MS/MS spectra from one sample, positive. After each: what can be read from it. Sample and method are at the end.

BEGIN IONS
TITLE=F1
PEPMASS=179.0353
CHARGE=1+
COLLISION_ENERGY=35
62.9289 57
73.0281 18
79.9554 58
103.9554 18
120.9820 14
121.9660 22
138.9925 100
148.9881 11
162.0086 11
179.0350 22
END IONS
Precursor loses NH3 to 162.0086. Fragments with one fitting formula: 73.0281 C3H5O2+. Retention time: 10.4 min.

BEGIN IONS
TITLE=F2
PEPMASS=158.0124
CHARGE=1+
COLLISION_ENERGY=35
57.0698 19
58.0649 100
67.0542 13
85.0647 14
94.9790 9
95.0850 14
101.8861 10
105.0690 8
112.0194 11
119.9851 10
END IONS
Not annotated. Retention time: 10.4 min.

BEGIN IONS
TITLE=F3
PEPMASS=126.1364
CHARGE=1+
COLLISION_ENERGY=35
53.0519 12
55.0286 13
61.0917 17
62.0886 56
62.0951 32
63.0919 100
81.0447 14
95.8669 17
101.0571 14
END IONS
No confident match or formula. Retention time: 10.4 min.

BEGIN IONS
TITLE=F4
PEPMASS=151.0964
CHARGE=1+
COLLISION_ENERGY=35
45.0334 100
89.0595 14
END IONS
Tentatively Triethylene glycol, OCCOCCOCCO or a related isomer (C6H14O4, [M+H]+). Likely class: Organooxygen compounds. Retention time: 10.4 min.
Structure candidates for C6H14O4 [M+H]+, most likely first: 0.45 Triethylene glycol, OCCOCCOCCO | 0.55 something else
Peak formulas, by exact mass: 45.0334 = C2H5O+ | 89.0595 = C4H9O2+ loss of C2H6O2

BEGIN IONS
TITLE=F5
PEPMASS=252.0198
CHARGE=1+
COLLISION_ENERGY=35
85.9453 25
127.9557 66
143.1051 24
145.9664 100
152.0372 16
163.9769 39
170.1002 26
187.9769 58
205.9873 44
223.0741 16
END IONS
Probably not a sample metabolite as such: iron adduct ion, FeC9H12N2O3+. Retention time: 10.4 min.

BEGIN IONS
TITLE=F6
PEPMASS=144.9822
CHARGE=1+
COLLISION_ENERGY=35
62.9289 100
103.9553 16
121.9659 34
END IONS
Likely inorganic or metal-containing ion. Retention time: 10.4 min.

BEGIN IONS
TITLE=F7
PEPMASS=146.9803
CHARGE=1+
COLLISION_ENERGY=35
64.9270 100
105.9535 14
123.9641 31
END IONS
Likely inorganic or metal-containing ion. Retention time: 10.4 min.

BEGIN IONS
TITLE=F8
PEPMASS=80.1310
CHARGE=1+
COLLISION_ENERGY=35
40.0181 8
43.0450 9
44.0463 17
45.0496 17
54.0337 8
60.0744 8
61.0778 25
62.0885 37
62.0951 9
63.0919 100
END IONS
Not annotated. Retention time: 10.4 min.

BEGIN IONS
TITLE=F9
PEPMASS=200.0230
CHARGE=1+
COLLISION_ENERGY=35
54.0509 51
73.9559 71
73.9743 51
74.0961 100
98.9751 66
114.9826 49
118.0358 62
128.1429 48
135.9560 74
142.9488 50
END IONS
Likely inorganic or metal-containing ion. A better scan would help confirm this. Retention time: 10.4 min.

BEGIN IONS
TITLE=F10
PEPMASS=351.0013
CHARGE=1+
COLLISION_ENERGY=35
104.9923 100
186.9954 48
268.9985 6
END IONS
Probably not a sample metabolite as such: salt cluster ion, C8H12O8Na5+. Retention time: 10.4 min.

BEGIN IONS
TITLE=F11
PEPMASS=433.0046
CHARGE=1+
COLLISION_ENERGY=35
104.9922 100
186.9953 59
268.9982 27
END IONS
Probably not a sample metabolite as such: salt cluster ion, C10H15O10Na6+. Retention time: 10.4 min.

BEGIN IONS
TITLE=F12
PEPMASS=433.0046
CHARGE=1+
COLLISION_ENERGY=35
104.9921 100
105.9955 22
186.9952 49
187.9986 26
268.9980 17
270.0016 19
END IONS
Probably not a sample metabolite as such: salt cluster ion, C10H15O10Na6+. Retention time: 10.5 min.

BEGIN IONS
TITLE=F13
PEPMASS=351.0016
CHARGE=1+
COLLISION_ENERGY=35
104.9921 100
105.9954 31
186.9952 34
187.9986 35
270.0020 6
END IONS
Probably not a sample metabolite as such: salt cluster ion, C8H12O8Na5+. Retention time: 10.5 min.

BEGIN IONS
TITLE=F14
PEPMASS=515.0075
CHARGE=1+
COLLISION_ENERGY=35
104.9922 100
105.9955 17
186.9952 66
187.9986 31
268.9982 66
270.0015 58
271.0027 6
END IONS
Probably not a sample metabolite as such: salt cluster ion, C12H18O12Na7+. Retention time: 10.5 min.

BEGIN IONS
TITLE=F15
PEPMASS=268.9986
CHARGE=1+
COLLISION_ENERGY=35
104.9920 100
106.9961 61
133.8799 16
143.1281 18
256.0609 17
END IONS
Probably not a sample metabolite as such: salt cluster ion, C6H9O6Na4+. A better scan would help confirm this. Retention time: 10.5 min.

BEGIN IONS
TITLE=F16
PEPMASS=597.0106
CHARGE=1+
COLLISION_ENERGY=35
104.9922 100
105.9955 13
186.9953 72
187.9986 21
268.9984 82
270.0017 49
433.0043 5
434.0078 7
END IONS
Probably not a sample metabolite as such: salt cluster ion, C14H21O14Na8+. Retention time: 10.5 min.

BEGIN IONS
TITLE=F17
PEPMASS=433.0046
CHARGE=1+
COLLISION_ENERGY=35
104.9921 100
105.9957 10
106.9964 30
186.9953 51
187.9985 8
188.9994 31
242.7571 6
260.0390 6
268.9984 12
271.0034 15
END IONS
Probably not a sample metabolite as such: salt cluster ion, C10H15O10Na6+. Retention time: 10.5 min.

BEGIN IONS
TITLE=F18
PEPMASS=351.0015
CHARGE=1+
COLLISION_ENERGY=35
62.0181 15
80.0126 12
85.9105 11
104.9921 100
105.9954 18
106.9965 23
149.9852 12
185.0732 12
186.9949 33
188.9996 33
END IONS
Probably not a sample metabolite as such: salt cluster ion, C8H12O8Na5+. Retention time: 10.5 min.

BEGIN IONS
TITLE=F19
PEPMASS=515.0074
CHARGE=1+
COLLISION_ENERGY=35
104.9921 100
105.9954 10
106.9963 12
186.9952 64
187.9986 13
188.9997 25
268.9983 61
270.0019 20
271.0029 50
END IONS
Probably not a sample metabolite as such: salt cluster ion, C12H18O12Na7+. Retention time: 10.5 min.

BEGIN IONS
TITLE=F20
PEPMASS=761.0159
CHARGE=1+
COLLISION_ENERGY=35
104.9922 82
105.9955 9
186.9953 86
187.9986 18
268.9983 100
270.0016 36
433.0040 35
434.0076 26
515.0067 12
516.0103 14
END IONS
Probably not a sample metabolite as such: salt cluster ion, C18H27O18Na10+. Retention time: 10.5 min.

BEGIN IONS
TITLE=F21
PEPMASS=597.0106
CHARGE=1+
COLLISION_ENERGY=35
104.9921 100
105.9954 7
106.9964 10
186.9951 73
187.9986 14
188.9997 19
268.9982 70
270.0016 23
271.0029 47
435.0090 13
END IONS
Probably not a sample metabolite as such: salt cluster ion, C14H21O14Na8+. Retention time: 10.5 min.

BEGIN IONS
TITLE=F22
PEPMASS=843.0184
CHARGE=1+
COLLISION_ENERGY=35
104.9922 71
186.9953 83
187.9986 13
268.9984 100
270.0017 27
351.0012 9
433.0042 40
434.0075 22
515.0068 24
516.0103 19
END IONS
Probably not a sample metabolite as such: salt cluster ion, C20H30O20Na11+. Retention time: 10.5 min.

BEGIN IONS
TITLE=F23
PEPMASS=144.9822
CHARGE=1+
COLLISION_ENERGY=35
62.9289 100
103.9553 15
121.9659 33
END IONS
Likely inorganic or metal-containing ion. Retention time: 10.5 min.

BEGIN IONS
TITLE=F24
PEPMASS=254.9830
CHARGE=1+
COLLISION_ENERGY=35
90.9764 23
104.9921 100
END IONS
Probably not a sample metabolite as such: salt cluster ion, C5H7O6Na4+. Retention time: 10.5 min.

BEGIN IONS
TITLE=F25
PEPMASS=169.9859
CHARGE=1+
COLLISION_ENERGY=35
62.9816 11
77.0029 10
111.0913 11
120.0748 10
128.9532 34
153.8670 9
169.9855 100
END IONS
Likely inorganic or metal-containing ion. Retention time: 10.5 min.

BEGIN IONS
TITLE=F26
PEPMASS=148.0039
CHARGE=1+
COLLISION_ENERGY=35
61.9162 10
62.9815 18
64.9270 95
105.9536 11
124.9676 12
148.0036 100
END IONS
The ion is C2H7NNaO3S+. This ion alone may not settle the call. Some main peaks are unassigned, so the spectrum may be mixed. Retention time: 10.6 min.

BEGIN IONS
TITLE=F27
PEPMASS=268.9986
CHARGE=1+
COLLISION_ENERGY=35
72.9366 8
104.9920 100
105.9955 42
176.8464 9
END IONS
Probably not a sample metabolite as such: salt cluster ion, C6H9O6Na4+. A better scan would help confirm this. Retention time: 10.6 min.

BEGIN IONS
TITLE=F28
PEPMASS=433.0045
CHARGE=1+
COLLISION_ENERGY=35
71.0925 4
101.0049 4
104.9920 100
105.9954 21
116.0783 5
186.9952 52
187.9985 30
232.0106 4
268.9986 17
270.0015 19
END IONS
Probably not a sample metabolite as such: salt cluster ion, C10H15O10Na6+. Retention time: 10.6 min.

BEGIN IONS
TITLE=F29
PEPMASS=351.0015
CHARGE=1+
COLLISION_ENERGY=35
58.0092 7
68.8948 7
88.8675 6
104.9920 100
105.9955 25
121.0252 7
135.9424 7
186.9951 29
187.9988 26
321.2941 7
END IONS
Probably not a sample metabolite as such: salt cluster ion, C8H12O8Na5+. Retention time: 10.6 min.

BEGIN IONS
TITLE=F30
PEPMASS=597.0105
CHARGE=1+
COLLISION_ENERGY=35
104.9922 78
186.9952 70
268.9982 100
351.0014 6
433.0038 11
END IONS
Probably not a sample metabolite as such: salt cluster ion, C14H21O14Na8+. Retention time: 10.6 min.

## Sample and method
Organism or sample type: Homo sapiens
Mass spectrometer: Thermo Orbitrap Fusion Lumos Tribrid
Treatment: rapamycin (mTOR inhibitor)
Health: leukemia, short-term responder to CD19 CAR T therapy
Material: CAR-T cells
Method: HILIC positive mode
Sample metadata: outcome: Short term responders
Dataset: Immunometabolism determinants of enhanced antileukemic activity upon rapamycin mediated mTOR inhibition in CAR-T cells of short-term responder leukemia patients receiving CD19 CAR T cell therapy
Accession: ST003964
